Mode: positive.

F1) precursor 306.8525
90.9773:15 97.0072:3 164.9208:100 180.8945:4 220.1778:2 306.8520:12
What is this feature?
Likely inorganic or metal-containing ion. Estimated probability 0.80. Retention 1992 s. CE 27.5.

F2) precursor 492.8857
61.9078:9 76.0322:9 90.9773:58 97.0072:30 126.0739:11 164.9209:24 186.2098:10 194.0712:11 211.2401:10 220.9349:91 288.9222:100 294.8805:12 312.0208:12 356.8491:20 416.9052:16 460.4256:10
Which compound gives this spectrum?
Likely inorganic or metal-containing ion. Estimated probability 0.80. Retention 1989 s. CE 27.5.

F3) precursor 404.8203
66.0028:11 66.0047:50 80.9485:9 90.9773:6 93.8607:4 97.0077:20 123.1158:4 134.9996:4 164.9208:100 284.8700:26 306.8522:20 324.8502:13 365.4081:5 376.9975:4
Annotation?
Likely inorganic or metal-containing ion. Estimated probability 0.80. Retention 1993 s. CE 27.5.

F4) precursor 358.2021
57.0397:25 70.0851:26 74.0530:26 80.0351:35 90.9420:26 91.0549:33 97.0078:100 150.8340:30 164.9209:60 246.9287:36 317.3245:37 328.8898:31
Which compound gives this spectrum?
Best ion formula, uncertain: C21H28NO4+. A better scan would help confirm this. Much of the strong signal is not assigned to this ion. Retention 1997 s. CE 27.5.

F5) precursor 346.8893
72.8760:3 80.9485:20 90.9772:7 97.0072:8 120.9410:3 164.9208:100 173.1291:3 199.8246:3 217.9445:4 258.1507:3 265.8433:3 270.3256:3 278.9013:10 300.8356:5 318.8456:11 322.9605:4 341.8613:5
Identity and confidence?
Likely inorganic or metal-containing ion. Estimated probability 0.80. The spectrum may be mixed. Retention 1995 s. CE 27.5.

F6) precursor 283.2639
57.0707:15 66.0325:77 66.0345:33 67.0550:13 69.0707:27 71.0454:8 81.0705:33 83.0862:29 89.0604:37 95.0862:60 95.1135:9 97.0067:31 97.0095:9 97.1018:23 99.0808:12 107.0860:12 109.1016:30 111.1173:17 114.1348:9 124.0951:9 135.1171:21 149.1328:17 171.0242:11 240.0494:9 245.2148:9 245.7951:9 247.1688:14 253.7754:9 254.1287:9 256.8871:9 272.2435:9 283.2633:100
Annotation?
Ion C18H35O2+, likely [M+H]+ of C18H34O2; structure open. Estimated probability 0.85. Retention 1998 s. CE 27.5.
Peak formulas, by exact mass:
57.0707: C4H9+
67.0550: C5H7+
69.0707: C5H9+
81.0705: C6H9+
83.0862: C6H11+
95.0862: C7H11+ (C11H24O2 lost)
97.1018: C7H13+ (C11H22O2 lost)
99.0808: C6H11O+ (C12H24O lost)
107.0860: C8H11+ (C10H24O2 lost)
109.1016: C8H13+ (C10H22O2 lost)
111.1173: C8H15+ (C10H20O2 lost)
135.1171: C10H15+ (C8H20O2 lost)
149.1328: C11H17+ (C7H18O2 lost)
283.2633: C18H35O2+ (precursor)

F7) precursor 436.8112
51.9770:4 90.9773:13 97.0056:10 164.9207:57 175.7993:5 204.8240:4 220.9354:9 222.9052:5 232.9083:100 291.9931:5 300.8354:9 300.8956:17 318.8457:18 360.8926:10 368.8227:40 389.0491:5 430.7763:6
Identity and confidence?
Likely inorganic or metal-containing ion. Estimated probability 0.80. The spectrum may be mixed. Retention 1991 s. CE 27.5.

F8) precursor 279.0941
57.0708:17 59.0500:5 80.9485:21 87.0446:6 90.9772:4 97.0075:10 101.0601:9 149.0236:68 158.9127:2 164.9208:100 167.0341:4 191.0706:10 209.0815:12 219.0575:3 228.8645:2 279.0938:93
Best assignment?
Best ion formula, uncertain: C18H16OP+. Much of the strong signal is not assigned to this ion. The spectrum may be mixed. Retention 1989 s. CE 27.5.

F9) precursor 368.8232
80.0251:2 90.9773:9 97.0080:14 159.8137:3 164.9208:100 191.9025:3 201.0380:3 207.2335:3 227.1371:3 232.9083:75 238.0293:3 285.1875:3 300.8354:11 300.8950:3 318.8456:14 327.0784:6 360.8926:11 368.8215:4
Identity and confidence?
Likely inorganic or metal-containing ion. Estimated probability 0.80. The spectrum may be mixed. Retention 1990 s. CE 27.5.

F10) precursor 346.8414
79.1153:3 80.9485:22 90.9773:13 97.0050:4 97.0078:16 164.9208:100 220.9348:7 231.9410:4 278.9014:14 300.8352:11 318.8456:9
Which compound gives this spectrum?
Likely inorganic or metal-containing ion. Estimated probability 0.80. The spectrum may be mixed. Retention 1995 s. CE 27.5.

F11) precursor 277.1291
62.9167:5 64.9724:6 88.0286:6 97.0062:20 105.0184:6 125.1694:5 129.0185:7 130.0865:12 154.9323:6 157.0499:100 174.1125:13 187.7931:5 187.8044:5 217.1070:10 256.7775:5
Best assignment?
[M+H]+ of C12H20O7, probably Triethyl citrate, CCOC(=O)CC(O)(CC(=O)OCC)C(=O)OCC. Class: Carboxylic acids and derivatives. A better scan would help confirm this. Estimated probability 0.82. The spectrum may be mixed. Retention 1991 s. CE 27.5.
Peak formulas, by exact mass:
105.0184: C3H5O4+ (C9H16O3 lost)
129.0185: C5H5O4+ (C7H16O3 lost)
157.0499: C7H9O4+ (C5H12O3 lost)
217.1070: C10H17O5+ (C2H4O2 lost)
Ranked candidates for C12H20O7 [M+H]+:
Triethyl citrate, CCOC(=O)CC(O)(CC(=O)OCC)C(=O)OCC (0.82)
something else (0.18)

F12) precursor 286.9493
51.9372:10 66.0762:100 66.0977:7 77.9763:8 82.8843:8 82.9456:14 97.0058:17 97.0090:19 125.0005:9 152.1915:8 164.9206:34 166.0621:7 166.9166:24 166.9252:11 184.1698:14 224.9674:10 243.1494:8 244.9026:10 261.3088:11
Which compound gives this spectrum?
Likely inorganic or metal-containing ion. A better scan would help confirm this. Estimated probability 0.78. The spectrum may be mixed. Retention 1996 s. CE 27.5.

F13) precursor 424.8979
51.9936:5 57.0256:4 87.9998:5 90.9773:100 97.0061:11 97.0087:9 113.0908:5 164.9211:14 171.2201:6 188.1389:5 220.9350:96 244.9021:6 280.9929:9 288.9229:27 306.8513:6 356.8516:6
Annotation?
Likely inorganic or metal-containing ion. Estimated probability 0.80. Retention 1989 s. CE 27.5.

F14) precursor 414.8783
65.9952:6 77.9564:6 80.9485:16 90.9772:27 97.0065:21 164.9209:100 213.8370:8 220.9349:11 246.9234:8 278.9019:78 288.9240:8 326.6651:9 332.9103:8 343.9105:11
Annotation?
Likely inorganic or metal-containing ion. Estimated probability 0.80. Retention 1990 s. CE 27.5.

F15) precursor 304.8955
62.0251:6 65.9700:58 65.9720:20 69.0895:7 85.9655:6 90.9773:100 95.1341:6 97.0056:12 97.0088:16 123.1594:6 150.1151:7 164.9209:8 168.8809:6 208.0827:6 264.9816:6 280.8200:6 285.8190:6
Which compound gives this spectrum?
Likely inorganic or metal-containing ion. Estimated probability 0.65. Retention 1990 s. CE 27.5.

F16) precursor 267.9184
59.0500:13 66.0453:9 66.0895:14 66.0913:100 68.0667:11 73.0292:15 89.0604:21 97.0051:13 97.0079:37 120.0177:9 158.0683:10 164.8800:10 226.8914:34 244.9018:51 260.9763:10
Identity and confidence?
Likely inorganic or metal-containing ion. A better scan would help confirm this. Estimated probability 0.78. The spectrum may be mixed. Retention 1995 s. CE 27.5.

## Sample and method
Organism: Homo sapiens
MS platform: Thermo Q Exactive Orbitrap
Material: Adipocyte spheroids
Strain: TERT-hWA
Extract: hexane phase
Time: day 19
Treatment: adipogenic differentiation cocktail
Method: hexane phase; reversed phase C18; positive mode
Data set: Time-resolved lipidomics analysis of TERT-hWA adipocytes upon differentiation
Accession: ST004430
